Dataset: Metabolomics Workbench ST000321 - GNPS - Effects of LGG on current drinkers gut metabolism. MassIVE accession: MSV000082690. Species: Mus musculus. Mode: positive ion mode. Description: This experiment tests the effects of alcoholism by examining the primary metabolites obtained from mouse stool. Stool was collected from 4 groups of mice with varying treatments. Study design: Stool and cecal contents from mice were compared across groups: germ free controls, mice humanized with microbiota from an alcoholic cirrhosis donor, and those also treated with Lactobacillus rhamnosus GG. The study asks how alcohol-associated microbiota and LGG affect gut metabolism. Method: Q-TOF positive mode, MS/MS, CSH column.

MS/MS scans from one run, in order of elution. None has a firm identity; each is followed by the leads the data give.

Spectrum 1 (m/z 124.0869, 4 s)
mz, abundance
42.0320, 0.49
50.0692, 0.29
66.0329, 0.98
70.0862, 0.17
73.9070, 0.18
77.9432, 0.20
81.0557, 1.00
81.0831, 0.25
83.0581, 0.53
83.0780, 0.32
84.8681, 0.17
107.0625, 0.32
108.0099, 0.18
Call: Tentative composition C6H10N3+. Much of the strong signal is not assigned to this ion.

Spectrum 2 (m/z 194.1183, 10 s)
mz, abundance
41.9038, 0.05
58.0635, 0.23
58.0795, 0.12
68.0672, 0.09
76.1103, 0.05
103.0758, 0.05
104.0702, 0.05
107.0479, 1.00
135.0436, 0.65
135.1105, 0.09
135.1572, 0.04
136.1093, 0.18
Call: The ion is C11H16NO2+. This scan alone may not settle the call.

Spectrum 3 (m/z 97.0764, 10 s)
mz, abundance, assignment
42.3587, 0.05, 
44.8812, 0.05, 
49.8690, 0.07, 
56.0491, 1.00, C3H6N+ (C2H3N lost)
66.8305, 0.05, 
75.8850, 0.05, 
86.2010, 0.05, 
91.6495, 0.06, 
97.0756, 0.18, precursor
Call: The ion is C5H9N2+. This scan alone may not settle the call. (p = 0.98)

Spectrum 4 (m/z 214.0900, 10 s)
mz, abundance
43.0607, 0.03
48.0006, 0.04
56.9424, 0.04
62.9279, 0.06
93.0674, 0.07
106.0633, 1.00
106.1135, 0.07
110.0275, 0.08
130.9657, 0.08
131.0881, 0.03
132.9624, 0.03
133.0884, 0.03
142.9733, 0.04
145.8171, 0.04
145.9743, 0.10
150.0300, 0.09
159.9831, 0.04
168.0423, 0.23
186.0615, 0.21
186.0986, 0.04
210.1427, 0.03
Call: The ion is C10H16NO2S+. This scan alone may not settle the call. Much of the strong signal is not assigned to this ion.

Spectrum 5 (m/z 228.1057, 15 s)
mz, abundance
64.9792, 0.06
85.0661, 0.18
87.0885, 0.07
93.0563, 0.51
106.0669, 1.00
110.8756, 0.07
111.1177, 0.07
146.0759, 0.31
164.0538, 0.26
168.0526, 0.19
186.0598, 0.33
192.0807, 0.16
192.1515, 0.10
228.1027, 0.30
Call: The ion is C11H18NO2S+. This scan alone may not settle the call.

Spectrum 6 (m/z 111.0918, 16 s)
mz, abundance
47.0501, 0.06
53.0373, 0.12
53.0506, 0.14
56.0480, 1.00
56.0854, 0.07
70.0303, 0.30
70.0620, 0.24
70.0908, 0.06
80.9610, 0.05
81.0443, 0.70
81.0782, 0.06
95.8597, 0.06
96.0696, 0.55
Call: The ion is C6H11N2+. Much of the strong signal is not assigned to this ion.

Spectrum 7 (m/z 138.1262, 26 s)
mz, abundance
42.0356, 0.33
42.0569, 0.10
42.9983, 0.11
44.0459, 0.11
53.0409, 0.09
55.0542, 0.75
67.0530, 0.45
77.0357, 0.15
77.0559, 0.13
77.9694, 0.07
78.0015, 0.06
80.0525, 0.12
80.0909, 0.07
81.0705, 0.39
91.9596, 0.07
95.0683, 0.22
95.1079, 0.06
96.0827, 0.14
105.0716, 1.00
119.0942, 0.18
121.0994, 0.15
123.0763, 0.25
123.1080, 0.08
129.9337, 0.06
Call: Precursor loses NH3 to 121.0994. By mass alone: 55.0542 C4H7+.

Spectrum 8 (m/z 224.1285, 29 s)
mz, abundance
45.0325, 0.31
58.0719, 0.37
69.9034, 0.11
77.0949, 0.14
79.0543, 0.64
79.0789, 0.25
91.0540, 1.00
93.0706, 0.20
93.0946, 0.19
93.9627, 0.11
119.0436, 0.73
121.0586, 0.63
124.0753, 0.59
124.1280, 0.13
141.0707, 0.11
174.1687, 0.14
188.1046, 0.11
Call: The ion is C12H18NO3+.

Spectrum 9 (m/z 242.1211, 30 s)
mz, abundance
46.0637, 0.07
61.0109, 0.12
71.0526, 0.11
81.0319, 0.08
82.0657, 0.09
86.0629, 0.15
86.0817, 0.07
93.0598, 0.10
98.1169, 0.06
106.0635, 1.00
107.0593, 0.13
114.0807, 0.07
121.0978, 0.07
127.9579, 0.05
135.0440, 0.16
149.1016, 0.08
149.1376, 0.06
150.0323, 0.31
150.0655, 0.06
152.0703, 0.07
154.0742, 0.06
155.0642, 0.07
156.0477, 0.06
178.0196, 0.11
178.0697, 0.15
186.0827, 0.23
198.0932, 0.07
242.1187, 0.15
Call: The ion is C12H20NO2S+. This scan alone may not settle the call. Much of the strong signal is not assigned to this ion.

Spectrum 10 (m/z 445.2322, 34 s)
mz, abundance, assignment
61.0059, 0.04, 
72.0828, 0.39, 
84.0910, 0.06, 
137.0558, 0.34, C3H9N2O4+
177.0538, 0.06, C10H9O3+
179.0720, 0.29, C13H9N+•
179.1385, 0.02, 
195.1116, 0.05, C10H15N2O2+
211.1408, 0.03, 
221.0907, 0.04, 
238.0268, 0.04, 
250.1434, 1.00, C14H20NO3+ (C10H13NO3 lost)
250.2343, 0.03, 
251.1540, 0.08, C17H19N2+ (C7H14O6 lost)
255.7273, 0.02, 
265.0800, 0.03, 
267.1711, 0.80, 
267.2499, 0.04, 
276.1746, 0.02, 
281.1577, 0.04, 
287.1031, 0.07, C15H15N2O4+ (C9H18O2 lost)
287.1467, 0.03, 
341.0666, 0.02, 
358.9668, 0.06, 
367.2374, 0.04, C23H31N2O2+ (CH2O4 lost)
404.0524, 0.03, 
410.3667, 0.04, 
445.2273, 0.05, precursor
Call: Tentatively JBIR-94, COc1cc(CCC(=O)NCCCCNC(=O)CCc2ccc(O)c(OC)c2)ccc1O (C24H32N2O6, [M+H]+). (p = 0.66).
Chance of each structure for C24H32N2O6 [M+H]+: JBIR-94, COc1cc(CCC(=O)NCCCCNC(=O)CCc2ccc(O)c(OC)c2)ccc1O (0.66); none of these (0.34)

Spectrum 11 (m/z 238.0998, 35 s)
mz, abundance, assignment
67.0551, 0.12, 
89.0384, 0.04, C7H5+ (C6H12ClNO lost)
109.0936, 0.03, 
124.0599, 0.03, 
125.0148, 1.00, C7H6Cl+ (C6H11NO lost)
125.1205, 0.03, 
138.9919, 0.03, 
141.0128, 0.06, 
143.0818, 0.03, 
144.0817, 0.04, 
149.0120, 0.07, 
151.0303, 0.03, 
152.0190, 0.04, 
152.0410, 0.02, 
153.0730, 0.03, 
154.0781, 0.04, 
163.0261, 0.20, 
164.0381, 0.08, 
165.0096, 0.05, C9H6ClO+ (C4H11N lost)
172.0899, 0.04, 
179.0648, 0.09, 
Call: Tentative composition C13H17ClNO+. The call may need more than this one scan. (p = 0.72)

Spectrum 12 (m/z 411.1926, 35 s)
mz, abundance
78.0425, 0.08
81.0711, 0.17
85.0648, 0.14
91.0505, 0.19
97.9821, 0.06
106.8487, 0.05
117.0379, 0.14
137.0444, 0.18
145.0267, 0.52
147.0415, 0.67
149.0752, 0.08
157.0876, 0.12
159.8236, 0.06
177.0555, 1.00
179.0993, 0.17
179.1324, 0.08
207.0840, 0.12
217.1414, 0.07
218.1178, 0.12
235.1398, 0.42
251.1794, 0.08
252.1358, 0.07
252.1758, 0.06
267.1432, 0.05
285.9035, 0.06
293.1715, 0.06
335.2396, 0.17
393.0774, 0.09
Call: Tentative composition C23H27N2O5+.

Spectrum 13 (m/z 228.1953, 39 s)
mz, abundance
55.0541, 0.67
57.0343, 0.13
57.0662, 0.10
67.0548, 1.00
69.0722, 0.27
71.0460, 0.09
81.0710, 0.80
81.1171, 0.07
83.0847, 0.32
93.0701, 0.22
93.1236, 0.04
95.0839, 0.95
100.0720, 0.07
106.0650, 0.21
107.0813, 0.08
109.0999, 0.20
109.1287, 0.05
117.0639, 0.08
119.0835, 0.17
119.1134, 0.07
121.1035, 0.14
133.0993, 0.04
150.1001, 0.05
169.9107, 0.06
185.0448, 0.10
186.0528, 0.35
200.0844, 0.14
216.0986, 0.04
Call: The ion is C13H26NO2+. This scan alone may not settle the call.

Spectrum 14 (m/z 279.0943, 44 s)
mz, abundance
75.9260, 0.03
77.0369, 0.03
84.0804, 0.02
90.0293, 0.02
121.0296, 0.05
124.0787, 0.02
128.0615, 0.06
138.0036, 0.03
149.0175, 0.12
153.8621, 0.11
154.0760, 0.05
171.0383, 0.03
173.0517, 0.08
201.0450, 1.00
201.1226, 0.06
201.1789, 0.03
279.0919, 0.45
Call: Tentatively Triphenylphosphine oxide, O=P(c1ccccc1)(c1ccccc1)c1ccccc1 (C18H15OP, [M+H]+).

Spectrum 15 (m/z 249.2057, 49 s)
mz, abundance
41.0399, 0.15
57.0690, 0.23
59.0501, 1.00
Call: Tentative composition C13H29O4+. This scan alone may not settle the call.

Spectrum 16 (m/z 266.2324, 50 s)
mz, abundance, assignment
41.0394, 0.12, C3H5+
57.0702, 0.27, C4H9+
59.0495, 1.00, C3H7O+
Call: Tentative composition C13H32NO4+. Another ion of the same compound would help confirm this. (p = 0.68)

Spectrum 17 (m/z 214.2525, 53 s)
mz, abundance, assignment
43.0532, 0.81, C3H7+ (C11H25N lost)
43.0691, 0.11, 
46.0673, 0.49, 
55.0555, 0.26, 
57.0690, 1.00, C4H9+ (C10H23N lost)
85.1001, 0.17, C6H13+ (C8H19N lost)
93.0552, 0.16, 
95.8822, 0.05, 
105.0319, 0.04, 
106.0648, 0.53, 
109.0566, 0.03, 
130.9581, 0.18, 
134.0435, 0.08, 
134.0985, 0.09, 
134.1310, 0.03, 
146.0255, 0.04, 
150.0300, 0.06, 
150.0526, 0.03, 
168.0479, 0.12, 
181.9324, 0.03, 
185.8112, 0.04, 
186.0469, 0.07, 
Call: The ion is C14H32N+. This scan alone may not settle the call. (p = 0.95)

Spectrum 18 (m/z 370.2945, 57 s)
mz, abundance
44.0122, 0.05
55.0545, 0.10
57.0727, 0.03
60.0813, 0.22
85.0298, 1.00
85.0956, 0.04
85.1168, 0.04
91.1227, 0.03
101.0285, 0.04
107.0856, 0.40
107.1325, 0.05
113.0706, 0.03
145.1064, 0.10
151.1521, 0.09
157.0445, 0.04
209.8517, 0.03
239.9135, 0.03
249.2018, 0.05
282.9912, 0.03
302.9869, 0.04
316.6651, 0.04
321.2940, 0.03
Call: Tentative composition C21H40NO4+.

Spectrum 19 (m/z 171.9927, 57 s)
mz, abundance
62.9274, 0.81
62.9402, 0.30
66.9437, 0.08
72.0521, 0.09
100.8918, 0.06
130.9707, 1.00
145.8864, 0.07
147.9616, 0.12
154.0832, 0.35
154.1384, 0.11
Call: Reads as inorganic or metal-containing ion. (p = 0.65)
